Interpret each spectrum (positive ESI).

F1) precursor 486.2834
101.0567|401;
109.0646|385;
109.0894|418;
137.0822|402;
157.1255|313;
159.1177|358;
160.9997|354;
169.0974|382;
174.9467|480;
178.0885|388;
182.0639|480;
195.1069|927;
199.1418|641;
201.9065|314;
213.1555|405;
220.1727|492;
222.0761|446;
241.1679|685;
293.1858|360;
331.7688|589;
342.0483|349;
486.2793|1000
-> Fragments with one fitting formula: 109.0646 C7H9O+. No formula scored well. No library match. Elutes at 22.5 min.

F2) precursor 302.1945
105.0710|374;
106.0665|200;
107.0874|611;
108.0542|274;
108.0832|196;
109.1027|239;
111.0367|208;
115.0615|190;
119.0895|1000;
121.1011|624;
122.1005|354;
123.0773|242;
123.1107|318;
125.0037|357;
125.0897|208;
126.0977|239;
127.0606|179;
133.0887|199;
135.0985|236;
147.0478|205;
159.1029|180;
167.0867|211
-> Fragments with one fitting formula: 121.1011 C9H13+. No formula scored well. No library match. Elutes at 22.7 min.

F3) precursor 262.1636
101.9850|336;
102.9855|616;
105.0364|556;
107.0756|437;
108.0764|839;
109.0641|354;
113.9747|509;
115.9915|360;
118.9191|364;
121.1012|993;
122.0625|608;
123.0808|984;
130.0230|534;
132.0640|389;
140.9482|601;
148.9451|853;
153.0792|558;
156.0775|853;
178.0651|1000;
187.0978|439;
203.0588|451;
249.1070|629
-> Fragments with one fitting formula: 121.1012 C9H13+. No formula scored well. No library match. Elutes at 23.4 min.

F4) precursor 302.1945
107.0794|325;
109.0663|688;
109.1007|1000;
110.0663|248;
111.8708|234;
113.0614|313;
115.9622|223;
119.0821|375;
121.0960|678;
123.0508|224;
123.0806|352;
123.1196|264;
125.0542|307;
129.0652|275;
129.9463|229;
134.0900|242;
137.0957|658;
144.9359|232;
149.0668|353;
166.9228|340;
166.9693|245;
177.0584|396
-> Fragments with one fitting formula: 121.0960 C4H13N2O2+, 109.1007 C8H13+. No formula scored well. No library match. Elutes at 23.5 min.

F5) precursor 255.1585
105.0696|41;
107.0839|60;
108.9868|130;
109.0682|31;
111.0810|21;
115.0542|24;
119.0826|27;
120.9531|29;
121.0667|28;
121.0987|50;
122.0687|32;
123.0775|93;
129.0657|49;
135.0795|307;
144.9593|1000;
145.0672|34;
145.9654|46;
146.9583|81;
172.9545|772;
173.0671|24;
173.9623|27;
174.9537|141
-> Ion formula probably C14H23O4+. The call may need more than this one scan. Much of the strong signal is not assigned to this ion. Elutes at 23.5 min.

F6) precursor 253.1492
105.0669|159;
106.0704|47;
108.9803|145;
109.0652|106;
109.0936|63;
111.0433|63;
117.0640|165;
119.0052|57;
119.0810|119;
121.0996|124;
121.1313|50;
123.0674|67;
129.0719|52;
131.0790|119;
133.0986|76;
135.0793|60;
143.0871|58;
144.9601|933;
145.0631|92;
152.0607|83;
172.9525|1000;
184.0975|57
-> Fragments with one fitting formula: 119.0810 C4H11N2O2+. No formula scored well. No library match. Elutes at 24.5 min.

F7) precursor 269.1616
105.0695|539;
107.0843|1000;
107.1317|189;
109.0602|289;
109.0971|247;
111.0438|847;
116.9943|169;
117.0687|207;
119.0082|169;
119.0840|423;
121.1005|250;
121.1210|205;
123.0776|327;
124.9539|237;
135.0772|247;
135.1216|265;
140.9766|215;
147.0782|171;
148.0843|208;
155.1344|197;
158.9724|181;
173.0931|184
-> Fragments with one fitting formula: 121.1005 C9H13+, 117.0687 C9H9+, 105.0695 C8H9+. No formula scored well. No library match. Elutes at 24.5 min.

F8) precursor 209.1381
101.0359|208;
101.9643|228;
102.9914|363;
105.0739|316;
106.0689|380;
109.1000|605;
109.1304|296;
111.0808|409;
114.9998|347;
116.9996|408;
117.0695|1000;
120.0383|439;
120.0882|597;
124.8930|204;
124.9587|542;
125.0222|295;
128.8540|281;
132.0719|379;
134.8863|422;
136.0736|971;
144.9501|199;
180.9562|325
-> No formula scored well. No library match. Elutes at 24.8 min.

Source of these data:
Listed for the study as a whole: rat, mouse
MS platform: 6530 QTOF/MS
Preparation in this study: Plasma samples from orally dosed animals analysed by LC-MS/MS on an Agilent 6530 QTOF.
This injection: material: plasma
Data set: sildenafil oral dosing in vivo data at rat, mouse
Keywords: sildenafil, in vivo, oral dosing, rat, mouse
